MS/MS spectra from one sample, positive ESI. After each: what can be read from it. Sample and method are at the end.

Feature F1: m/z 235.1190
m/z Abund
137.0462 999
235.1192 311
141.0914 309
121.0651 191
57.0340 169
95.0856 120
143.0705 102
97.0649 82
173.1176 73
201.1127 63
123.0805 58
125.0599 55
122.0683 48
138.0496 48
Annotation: Ion formula probably C11H15N4O2+. Confidence 0.65. It comes off at 133 s.
Annotated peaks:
57.0340 C3H5O+
95.0856 C7H11+
97.0649 C6H9O+
121.0651 C8H9O+
123.0805 C8H11O+
125.0599 C7H9O2+
137.0462 C5H5N4O+
141.0914 C8H13O2+
235.1192 C11H15N4O2+ (precursor)
Possible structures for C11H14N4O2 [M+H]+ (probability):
3-(6-oxo-1H-purin-7-yl)hexanal, CCCC(CC=O)n1cnc2nc[nH]c(=O)c21 (14%)
3-(6-oxo-1H-purin-9-yl)hexanal, CCCC(CC=O)n1cnc2c(=O)[nH]cnc21 (8%)
none of these (78%)

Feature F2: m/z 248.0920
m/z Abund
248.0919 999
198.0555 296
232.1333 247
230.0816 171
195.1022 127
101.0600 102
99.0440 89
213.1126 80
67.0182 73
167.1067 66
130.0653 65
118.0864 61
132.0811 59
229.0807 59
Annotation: Ion formula probably C13H14NO4+. Confidence 0.83. It comes off at 145 s.
Annotated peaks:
67.0182 C4H3O+
99.0440 C5H7O2+
101.0600 C5H9O2+
130.0653 C9H8N+
132.0811 C9H10N+
198.0555 C12H8NO2+
230.0816 C13H12NO3+
248.0919 C13H14NO4+ (precursor)

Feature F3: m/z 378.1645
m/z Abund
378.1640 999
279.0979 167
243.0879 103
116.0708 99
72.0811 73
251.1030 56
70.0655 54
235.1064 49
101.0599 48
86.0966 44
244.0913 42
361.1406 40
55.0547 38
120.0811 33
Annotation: By mass alone: 120.0811 C8H10N+, 116.0708 C5H10NO2+, 101.0599 C5H9O2+, 86.0966 C5H12N+, 72.0811 C4H10N+, 70.0655 C4H8N+, 55.0547 C4H7+. Candidate ion formulas, none certain: C14H30NNaO7P+, score 0.32; C16H25N3NaO6+, score 0.14. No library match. It comes off at 150 s.

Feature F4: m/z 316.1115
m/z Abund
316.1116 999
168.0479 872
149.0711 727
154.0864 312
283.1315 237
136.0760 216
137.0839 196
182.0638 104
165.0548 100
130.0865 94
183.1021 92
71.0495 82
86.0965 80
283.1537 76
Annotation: Likely Omeprazole 4-desmethylthioether, COc1ccc2nc(SCc3[nH]cc(C)c(=O)c3C)[nH]c2c1 (C16H17N3O2S, [M+H]+). Class: Benzimidazoles. Confidence 0.89. It comes off at 163 s.
Annotated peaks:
71.0495 C4H7O+
86.0965 C5H12N+
130.0865 C6H12NO2+
136.0760 C8H10NO+ from *Cc1[nH]cc(C)c(=O)c1C
137.0839 C8H11NO+•
149.0711 C8H9N2O+ from *c1nc2ccc(OC)cc2[nH]1
154.0864 C8H12NO2+
168.0479 C8H10NOS+ from *SCc1[nH]cc(C)c(=O)c1C
182.0638 C9H12NOS+
283.1315 C16H17N3O2+•
316.1116 C16H18N3O2S+ (precursor)
Possible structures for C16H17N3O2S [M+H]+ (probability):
Omeprazole 4-desmethylthioether, COc1ccc2nc(SCc3[nH]cc(C)c(=O)c3C)[nH]c2c1 (89%)
none of these (11%)

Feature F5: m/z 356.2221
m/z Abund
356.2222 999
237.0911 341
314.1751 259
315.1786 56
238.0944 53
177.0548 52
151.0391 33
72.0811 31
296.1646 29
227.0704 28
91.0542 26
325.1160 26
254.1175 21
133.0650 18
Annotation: The ion is C22H30NO3+. It comes off at 194 s.

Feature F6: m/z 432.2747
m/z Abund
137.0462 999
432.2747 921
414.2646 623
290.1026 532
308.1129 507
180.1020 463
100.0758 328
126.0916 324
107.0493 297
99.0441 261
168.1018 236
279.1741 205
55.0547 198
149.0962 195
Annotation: Ion formula probably C25H38NO5+. Confidence 0.83. It comes off at 200 s.
Annotated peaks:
55.0547 C4H7+
99.0441 C5H7O2+
100.0758 C5H10NO+
107.0493 C7H7O+
126.0916 C7H12NO+
149.0962 C10H13O+
168.1018 C9H14NO2+
180.1020 C10H14NO2+
290.1026 C15H16NO5+
414.2646 C25H36NO4+
432.2747 C25H38NO5+ (precursor)

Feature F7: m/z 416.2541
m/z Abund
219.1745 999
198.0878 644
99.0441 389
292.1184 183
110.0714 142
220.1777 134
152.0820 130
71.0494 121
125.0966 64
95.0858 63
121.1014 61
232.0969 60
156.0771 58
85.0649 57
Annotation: Ion C23H34N3O4+, likely [M+H]+ of C23H33N3O4; structure open. Confidence 0.73. It comes off at 224 s.
Annotated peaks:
71.0494 C4H7O+
85.0649 C5H9O+
95.0858 C7H11+
99.0441 C5H7O2+
110.0714 C5H8N3+
121.1014 C9H13+
125.0966 C8H13O+
152.0820 C7H10N3O+
156.0771 C6H10N3O2+
198.0878 C8H12N3O3+
219.1745 C15H23O+
232.0969 C13H14NO3+
Possible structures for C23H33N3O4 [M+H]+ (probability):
CC(=O)NC(Cc1cncn1Cc1cc(C(C)(C)C)c(O)c(C(C)(C)C)c1)C(=O)O (in silico) (11%)
CC(=O)NC(Cc1cn(Cc2cc(C(C)(C)C)c(O)c(C(C)(C)C)c2)cn1)C(=O)O (in silico) (4%)
none of these (85%)

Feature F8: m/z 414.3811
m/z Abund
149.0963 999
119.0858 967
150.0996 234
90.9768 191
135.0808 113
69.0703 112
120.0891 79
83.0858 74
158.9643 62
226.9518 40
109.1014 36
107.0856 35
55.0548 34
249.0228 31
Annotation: Ion formula probably C29H49O+. The selected precursor is its M+1 isotope peak. Confidence 0.83. It comes off at 420 s.

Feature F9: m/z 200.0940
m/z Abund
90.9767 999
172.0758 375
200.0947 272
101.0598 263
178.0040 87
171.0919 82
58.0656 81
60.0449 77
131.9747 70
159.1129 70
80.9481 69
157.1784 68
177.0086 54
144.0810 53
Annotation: Ion formula probably C10H10N5+. The call may need more than this one scan. It comes off at 496 s.

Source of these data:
Species: Homo sapiens
Mass spectrometer: Q Exactive
Study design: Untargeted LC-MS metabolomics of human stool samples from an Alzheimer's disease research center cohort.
Material: stool
Project: U19 Stanford ADRC Samples
Tags: metabolomics, stool samples
